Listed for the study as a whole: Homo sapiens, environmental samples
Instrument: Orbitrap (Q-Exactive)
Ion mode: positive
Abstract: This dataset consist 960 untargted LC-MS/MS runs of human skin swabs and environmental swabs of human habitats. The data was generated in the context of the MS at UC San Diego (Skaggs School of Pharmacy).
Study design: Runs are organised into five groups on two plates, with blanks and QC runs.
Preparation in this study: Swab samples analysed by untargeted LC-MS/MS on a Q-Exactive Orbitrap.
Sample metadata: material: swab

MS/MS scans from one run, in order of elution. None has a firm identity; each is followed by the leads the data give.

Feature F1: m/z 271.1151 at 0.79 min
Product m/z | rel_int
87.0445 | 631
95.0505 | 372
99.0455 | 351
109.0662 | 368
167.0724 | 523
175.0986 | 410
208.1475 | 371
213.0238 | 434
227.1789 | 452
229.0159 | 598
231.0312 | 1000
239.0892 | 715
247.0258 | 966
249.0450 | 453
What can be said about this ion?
Neutral losses: CH4O to 239.0892. Small ions: 87.0445 C4H7O2+. No formula scored well. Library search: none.

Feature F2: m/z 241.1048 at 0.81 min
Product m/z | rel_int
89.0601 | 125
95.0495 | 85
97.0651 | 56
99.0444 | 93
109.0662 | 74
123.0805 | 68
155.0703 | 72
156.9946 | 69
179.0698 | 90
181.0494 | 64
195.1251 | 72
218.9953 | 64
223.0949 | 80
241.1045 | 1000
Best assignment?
Ion formula probably C10H18NaO5+. This ion alone may not settle the call.

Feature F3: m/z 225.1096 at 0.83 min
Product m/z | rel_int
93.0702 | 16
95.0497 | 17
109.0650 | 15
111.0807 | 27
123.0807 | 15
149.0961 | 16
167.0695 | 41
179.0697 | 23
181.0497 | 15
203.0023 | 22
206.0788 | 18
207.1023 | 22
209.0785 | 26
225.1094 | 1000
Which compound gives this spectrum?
Ion formula probably C10H18NaO4+. A better scan would help confirm this.

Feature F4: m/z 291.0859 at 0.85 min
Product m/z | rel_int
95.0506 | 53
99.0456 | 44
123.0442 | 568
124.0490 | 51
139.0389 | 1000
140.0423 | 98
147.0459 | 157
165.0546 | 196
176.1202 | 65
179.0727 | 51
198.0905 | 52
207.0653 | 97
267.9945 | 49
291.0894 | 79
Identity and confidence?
Tentatively epicatechin, Oc1cc(O)c2c(c1)OC(c1ccc(O)c(O)c1)C(O)C2 (C15H14O6, [M+H]+). Likely class: Flavonoids. Confidence 0.51.
Annotated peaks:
- 291.0894 = C15H15O6+ (precursor)
- 207.0653 = C11H11O4+ loss of C4H4O2
- 165.0546 = C9H9O3+
- 139.0389 = C7H7O3+
- 123.0442 = C7H7O2+
Structure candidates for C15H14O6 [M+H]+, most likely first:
- epicatechin, Oc1cc(O)c2c(c1)OC(c1ccc(O)c(O)c1)C(O)C2: 51%
- Oc1cc(O)c(CC2OC2c2ccc(O)c(O)c2)c(O)c1: 3%
- not listed: 46%

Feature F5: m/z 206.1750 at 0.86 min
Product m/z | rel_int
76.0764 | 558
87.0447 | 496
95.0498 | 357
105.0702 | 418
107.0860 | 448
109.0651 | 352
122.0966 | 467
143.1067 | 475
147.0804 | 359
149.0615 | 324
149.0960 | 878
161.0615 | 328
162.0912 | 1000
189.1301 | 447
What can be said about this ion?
Ion formula probably C10H24NO3+.

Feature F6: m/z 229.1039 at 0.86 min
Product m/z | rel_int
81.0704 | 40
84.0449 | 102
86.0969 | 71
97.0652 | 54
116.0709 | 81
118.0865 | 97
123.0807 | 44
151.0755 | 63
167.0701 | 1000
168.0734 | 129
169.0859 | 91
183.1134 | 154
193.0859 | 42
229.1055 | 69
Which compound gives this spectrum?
C11H17O5+; most likely C11H16O5 as [M+H]+. No structure assigned. Confidence 0.86.
Annotated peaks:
- 229.1055 = C11H17O5+ (precursor)
- 193.0859 = C11H13O3+ loss of 2 H2O
- 169.0859 = C9H13O3+ loss of C2H4O2
- 167.0701 = C9H11O3+ loss of C2H6O2
- 151.0755 = C9H11O2+ loss of C2H6O3
- 97.0652 = C6H9O+
- 81.0704 = C6H9+

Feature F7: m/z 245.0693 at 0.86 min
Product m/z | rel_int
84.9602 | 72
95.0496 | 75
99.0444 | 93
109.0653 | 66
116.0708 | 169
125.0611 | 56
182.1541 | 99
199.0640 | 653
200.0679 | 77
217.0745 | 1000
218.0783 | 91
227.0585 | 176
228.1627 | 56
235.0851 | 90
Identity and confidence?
Reads as metal adduct ion. A better scan would help confirm this. Confidence 0.83.

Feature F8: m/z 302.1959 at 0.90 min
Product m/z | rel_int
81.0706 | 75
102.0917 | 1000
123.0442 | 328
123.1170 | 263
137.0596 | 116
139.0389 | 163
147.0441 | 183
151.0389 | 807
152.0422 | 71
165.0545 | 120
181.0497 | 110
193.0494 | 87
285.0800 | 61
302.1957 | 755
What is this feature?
Tentatively CC1(C)CC(OC(=O)CCC(=O)O)CC(C)(C)N1CCO (C15H27NO5, [M+H]+). Confidence 0.70.
Annotated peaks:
- 302.1957 = C15H28NO5+ (precursor)
- 165.0545 = C9H9O3+
- 151.0389 = C8H7O3+
- 147.0441 = C9H7O2+
- 139.0389 = C7H7O3+
- 137.0596 = C8H9O2+
- 123.1170 = C9H15+
- 123.0442 = C7H7O2+
- 102.0917 = C5H12NO+
- 81.0706 = C6H9+
Structure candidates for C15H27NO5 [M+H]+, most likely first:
- CC1(C)CC(OC(=O)CCC(=O)O)CC(C)(C)N1CCO: 70%
- not listed: 30%

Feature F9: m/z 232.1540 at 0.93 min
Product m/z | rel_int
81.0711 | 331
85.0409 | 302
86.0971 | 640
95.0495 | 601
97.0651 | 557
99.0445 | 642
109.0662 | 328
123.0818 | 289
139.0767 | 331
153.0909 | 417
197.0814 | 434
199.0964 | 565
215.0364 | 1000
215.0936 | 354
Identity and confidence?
Ion formula probably C11H22NO4+.

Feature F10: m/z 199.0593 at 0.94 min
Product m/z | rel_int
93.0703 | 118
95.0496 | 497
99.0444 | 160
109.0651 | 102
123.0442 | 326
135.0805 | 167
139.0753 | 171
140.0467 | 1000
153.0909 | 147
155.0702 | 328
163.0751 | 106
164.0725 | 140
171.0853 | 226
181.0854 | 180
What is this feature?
Tentatively Syringic acid, COc1cc(C(=O)O)cc(OC)c1O or a related isomer (C9H10O5, [M+H]+). Confidence 0.53.
Annotated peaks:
- 155.0702 = C8H11O3+ loss of CO2
- 140.0467 = C7H8O3+•
- 123.0442 = C7H7O2+ loss of C2H4O3
- 109.0651 = C7H9O+ loss of C2H2O4
- 99.0444 = C5H7O2+
- 95.0496 = C6H7O+
- 93.0703 = C7H9+
Structure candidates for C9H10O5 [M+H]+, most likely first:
- Syringic acid, COc1cc(C(=O)O)cc(OC)c1O: 33%
- 3-Hydroxy-4,5-dimethoxybenzoic acid, COc1cc(C(=O)O)cc(O)c1OC: 16%
- not listed: 51%

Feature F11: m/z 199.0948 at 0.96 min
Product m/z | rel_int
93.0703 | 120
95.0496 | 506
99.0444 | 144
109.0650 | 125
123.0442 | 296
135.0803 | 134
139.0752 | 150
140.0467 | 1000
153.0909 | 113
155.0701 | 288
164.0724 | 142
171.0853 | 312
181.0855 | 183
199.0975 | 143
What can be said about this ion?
Neutral losses: H2O to 181.0855. Small ions: 155.0701 C8H11O3+, 135.0803 C9H11O+, 123.0442 C7H7O2+, 109.0650 C7H9O+. No formula scored well. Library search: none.

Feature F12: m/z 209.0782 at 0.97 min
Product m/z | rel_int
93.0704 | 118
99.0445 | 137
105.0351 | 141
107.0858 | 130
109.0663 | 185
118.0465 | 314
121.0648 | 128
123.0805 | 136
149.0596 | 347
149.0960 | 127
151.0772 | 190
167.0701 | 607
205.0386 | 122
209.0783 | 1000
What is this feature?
Ion formula probably C9H14NaO4+. A better scan would help confirm this.

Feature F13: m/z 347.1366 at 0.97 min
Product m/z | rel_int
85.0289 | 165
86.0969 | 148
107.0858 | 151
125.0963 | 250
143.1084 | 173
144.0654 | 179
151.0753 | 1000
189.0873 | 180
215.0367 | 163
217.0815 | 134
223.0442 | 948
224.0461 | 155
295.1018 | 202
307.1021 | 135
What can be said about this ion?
Small ions: 144.0654 C6H10NO3+, 107.0858 C8H11+, 86.0969 C5H12N+, 85.0289 C4H5O2+. No formula scored well. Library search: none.

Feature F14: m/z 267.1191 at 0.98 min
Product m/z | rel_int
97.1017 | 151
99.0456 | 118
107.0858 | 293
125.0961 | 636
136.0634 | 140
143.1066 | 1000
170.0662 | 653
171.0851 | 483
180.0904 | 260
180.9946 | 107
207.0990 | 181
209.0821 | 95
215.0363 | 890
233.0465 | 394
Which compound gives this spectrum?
Neutral losses: C2H4O2 to 207.0990. Small ions: 143.1066 C8H15O2+, 107.0858 C8H11+, 97.1017 C7H13+. No formula scored well. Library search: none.

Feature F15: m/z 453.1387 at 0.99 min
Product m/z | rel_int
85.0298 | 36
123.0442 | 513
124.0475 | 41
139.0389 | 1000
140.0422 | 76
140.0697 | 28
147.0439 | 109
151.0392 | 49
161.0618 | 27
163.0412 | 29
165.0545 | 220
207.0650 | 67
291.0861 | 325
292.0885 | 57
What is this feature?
Tentatively Catechin 7-O-glucopyranoside, OCC1OC(Oc2cc(O)c3c(c2)OC(c2ccc(O)c(O)c2)C(O)C3)C(O)C(O)C1O or a related isomer (C21H24O11, [M+H]+). Likely class: Flavonoids. Confidence 0.50.
Annotated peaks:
- 291.0861 = C15H15O6+
- 207.0650 = C11H11O4+
- 165.0545 = C9H9O3+
- 151.0392 = C8H7O3+
- 147.0439 = C9H7O2+
- 139.0389 = C7H7O3+
- 123.0442 = C7H7O2+
Structure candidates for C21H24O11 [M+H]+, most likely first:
- Catechin 7-O-glucopyranoside, OCC1OC(Oc2cc(O)c3c(c2)OC(c2ccc(O)c(O)c2)C(O)C3)C(O)C(O)C1O: 50%
- Catechin-5-O-glucoside, OCC1OC(Oc2cc(O)cc3c2CC(O)C(c2ccc(O)c(O)c2)O3)C(O)C(O)C1O: 17%
- Catechin 4'-O-glucopyranoside, OCC1OC(Oc2ccc(C3Oc4cc(O)cc(O)c4CC3O)cc2O)C(O)C(O)C1O: 7%
- Catechin 3'-glucoside, OCC1OC(Oc2cc(C3Oc4cc(O)cc(O)c4CC3O)ccc2O)C(O)C(O)C1O: 5%
- not listed: 21%

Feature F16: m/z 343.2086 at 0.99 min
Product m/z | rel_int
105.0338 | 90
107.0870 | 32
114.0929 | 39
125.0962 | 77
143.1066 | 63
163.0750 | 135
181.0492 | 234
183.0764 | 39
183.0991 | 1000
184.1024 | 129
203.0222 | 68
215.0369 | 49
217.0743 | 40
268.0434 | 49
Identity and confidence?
Ion formula probably C16H32NaO6+. Confidence 0.85.
Annotated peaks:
- 183.0991 = C8H16NaO3+
- 163.0750 = C10H11O2+
- 143.1066 = C8H15O2+
- 105.0338 = C7H5O+

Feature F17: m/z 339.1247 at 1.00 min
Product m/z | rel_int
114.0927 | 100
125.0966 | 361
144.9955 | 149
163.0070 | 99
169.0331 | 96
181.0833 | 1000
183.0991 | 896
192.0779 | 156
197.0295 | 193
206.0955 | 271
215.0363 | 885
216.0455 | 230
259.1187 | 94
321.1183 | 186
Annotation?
No formula scored well. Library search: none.

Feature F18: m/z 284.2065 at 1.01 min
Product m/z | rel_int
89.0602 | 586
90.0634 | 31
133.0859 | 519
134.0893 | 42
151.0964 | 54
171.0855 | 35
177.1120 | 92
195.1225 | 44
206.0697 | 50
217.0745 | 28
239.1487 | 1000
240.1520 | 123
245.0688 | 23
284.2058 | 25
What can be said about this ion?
Tentatively 3,6,9,12,15-Pentaoxaheptadecan-1-ol, CCOCCOCCOCCOCCOCCO (C12H26O6, [M+NH4]+). Confidence 0.55.
Annotated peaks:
- 284.2058 = C12H30NO6+ (precursor)
- 239.1487 = C10H23O6+ loss of C2H7N
- 195.1225 = C8H19O5+ loss of C4H11NO
- 151.0964 = C6H15O4+
- 133.0859 = C6H13O3+
- 89.0602 = C4H9O2+
Structure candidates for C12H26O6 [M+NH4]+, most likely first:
- 3,6,9,12,15-Pentaoxaheptadecan-1-ol, CCOCCOCCOCCOCCOCCO: 55%
- not listed: 45%

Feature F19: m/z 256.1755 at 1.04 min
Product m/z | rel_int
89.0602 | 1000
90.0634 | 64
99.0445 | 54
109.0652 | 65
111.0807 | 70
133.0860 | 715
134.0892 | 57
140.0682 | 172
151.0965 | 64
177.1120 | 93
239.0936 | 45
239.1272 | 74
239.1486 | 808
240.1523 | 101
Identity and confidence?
[M+NH4]+ of C10H22O6, probably pentaethylene glycol, OCCOCCOCCOCCOCCO. Confidence 0.80.
Annotated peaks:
- 239.1486 = C10H23O6+ loss of NH3
- 177.1120 = C8H17O4+ loss of C2H9NO2
- 151.0965 = C6H15O4+
- 133.0860 = C6H13O3+
- 111.0807 = C7H11O+
- 109.0652 = C7H9O+
- 99.0445 = C5H7O2+
- 89.0602 = C4H9O2+
Structure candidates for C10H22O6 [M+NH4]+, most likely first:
- pentaethylene glycol, OCCOCCOCCOCCOCCO: 80%
- not listed: 20%

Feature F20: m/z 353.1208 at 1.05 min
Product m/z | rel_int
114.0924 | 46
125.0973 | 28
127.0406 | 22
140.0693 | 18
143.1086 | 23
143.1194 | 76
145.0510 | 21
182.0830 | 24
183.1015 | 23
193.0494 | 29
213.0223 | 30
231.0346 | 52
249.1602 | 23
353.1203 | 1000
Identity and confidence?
Ion formula probably C15H22NaO8+. A better scan would help confirm this.

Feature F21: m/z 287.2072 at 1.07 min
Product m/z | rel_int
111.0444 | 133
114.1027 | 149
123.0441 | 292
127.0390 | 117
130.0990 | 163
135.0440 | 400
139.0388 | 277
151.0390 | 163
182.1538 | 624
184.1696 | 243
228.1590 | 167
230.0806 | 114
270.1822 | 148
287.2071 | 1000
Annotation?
Ion formula probably C13H27N4O3+. Confidence 0.57.
Annotated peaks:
- 287.2071 = C13H27N4O3+ (precursor)
- 270.1822 = C13H24N3O3+ loss of NH3
- 228.1590 = C12H22NO3+ loss of CH5N3
- 184.1696 = C11H22NO+
- 182.1538 = C11H20NO+
- 151.0390 = C8H7O3+
- 139.0388 = C7H7O3+
- 135.0440 = C8H7O2+
- 127.0390 = C6H7O3+
- 123.0441 = C7H7O2+
- 114.1027 = C5H12N3+
- 111.0444 = C6H7O2+

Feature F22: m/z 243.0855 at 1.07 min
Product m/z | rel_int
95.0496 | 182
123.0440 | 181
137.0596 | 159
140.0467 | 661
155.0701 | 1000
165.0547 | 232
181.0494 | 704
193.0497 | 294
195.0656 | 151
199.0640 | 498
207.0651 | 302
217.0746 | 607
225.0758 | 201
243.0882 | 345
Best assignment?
Tentatively 2,3-dihydroxy-1-(4-hydroxy-3,5-dimethoxyphenyl)propan-1-one, COc1cc(C(=O)C(O)CO)cc(OC)c1O (C11H14O6, [M+H]+). Confidence 0.57.
Annotated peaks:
- 243.0882 = C11H15O6+ (precursor)
- 225.0758 = C11H13O5+ loss of H2O
- 207.0651 = C11H11O4+ loss of 2 H2O
- 195.0656 = C10H11O4+ loss of CH4O2
- 193.0497 = C10H9O4+ loss of CH6O2
- 181.0494 = C9H9O4+ loss of C2H6O2
- 165.0547 = C9H9O3+ loss of C2H6O3
- 155.0701 = C8H11O3+ loss of C3H4O3
- 140.0467 = C7H8O3+•
- 137.0596 = C8H9O2+
- 123.0440 = C7H7O2+
- 95.0496 = C6H7O+
Structure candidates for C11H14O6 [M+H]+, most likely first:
- 2,3-dihydroxy-1-(4-hydroxy-3,5-dimethoxyphenyl)propan-1-one, COc1cc(C(=O)C(O)CO)cc(OC)c1O: 57%
- methyl 2-hydroxy-2-(4-hydroxy-3,5-dimethoxyphenyl)acetate, COC(=O)C(O)c1cc(OC)c(O)c(OC)c1: 4%
- syringylglycerol, COc1cc(C(=O)OCCO)cc(OC)c1O: 3%
- not listed: 36%

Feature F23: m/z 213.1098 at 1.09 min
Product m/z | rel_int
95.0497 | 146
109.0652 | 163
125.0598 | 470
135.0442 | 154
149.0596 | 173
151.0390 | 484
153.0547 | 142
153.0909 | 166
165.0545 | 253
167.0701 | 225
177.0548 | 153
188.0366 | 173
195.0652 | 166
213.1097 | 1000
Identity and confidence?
Ion formula probably C9H18NaO4+. The call may need more than this one scan.

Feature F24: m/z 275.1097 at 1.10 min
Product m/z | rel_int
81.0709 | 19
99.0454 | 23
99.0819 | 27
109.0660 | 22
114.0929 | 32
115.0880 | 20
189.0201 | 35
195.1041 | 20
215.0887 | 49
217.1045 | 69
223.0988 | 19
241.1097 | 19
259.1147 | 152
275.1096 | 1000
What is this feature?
Ion formula probably C10H20NaO7+. A better scan would help confirm this.

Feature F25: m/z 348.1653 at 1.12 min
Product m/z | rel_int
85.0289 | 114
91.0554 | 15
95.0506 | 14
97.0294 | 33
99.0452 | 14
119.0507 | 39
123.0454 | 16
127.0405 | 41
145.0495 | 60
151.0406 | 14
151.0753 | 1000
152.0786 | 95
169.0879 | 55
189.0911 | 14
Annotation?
Likely COc1cc(CCO)ccc1OC1OC(CO)C(O)C(O)C1O or a close isomer (C15H22O8, [M+NH4]+). Confidence 0.80.
Annotated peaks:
- 151.0753 = C9H11O2+
- 145.0495 = C6H9O4+
- 85.0289 = C4H5O2+
Structure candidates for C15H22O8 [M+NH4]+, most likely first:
- COc1cc(CCO)ccc1OC1OC(CO)C(O)C(O)C1O: 12%
- COc1cc(CCOC2OC(CO)C(O)C(O)C2O)ccc1O: 8%
- COc1ccc(CCO)cc1OC1OC(CO)C(O)C(O)C1O (in silico): 3%
- not listed: 77%

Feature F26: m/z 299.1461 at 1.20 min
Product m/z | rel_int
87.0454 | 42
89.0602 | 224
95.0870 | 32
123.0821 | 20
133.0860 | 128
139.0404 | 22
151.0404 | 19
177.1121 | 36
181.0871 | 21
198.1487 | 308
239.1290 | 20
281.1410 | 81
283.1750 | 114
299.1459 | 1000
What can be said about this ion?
Composition C13H24NaO6+; not identified further. A better scan would help confirm this.

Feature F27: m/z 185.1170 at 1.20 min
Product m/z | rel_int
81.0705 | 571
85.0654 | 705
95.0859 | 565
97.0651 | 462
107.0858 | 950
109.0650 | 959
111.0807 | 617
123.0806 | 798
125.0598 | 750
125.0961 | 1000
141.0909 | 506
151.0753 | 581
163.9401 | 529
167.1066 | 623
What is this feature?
C10H17O3+; most likely C10H16O3 as [M+H]+. No structure assigned. Confidence 0.88.
Annotated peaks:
- 167.1066 = C10H15O2+ loss of H2O
- 151.0753 = C9H11O2+ loss of CH6O
- 141.0909 = C8H13O2+ loss of C2H4O
- 125.0598 = C7H9O2+ loss of C3H8O
- 111.0807 = C7H11O+ loss of C3H6O2
- 109.0650 = C7H9O+ loss of C3H8O2
- 107.0858 = C8H11+ loss of C2H6O3
- 97.0651 = C6H9O+ loss of C4H8O2
- 95.0859 = C7H11+ loss of C3H6O3
- 85.0654 = C5H9O+
- 81.0705 = C6H9+
Structure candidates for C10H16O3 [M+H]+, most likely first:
- 3-isopropenyl-6-oxoheptanoic acid, C=C(C)C(CCC(C)=O)CC(=O)O: 14%
- not listed: 86%

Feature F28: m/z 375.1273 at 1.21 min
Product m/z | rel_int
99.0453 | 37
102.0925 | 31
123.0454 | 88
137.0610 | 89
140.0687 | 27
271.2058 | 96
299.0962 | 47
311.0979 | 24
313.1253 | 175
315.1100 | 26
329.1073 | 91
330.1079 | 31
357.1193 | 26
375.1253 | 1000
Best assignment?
Ion formula probably C14H24NaO10+. A better scan would help confirm this.

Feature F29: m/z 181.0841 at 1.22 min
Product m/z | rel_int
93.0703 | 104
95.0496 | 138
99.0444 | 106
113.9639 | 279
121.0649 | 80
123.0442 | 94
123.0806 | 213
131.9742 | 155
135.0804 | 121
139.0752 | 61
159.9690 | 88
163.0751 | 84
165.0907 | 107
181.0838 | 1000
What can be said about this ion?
Ion formula probably C8H14NaO3+. The call may need more than this one scan.
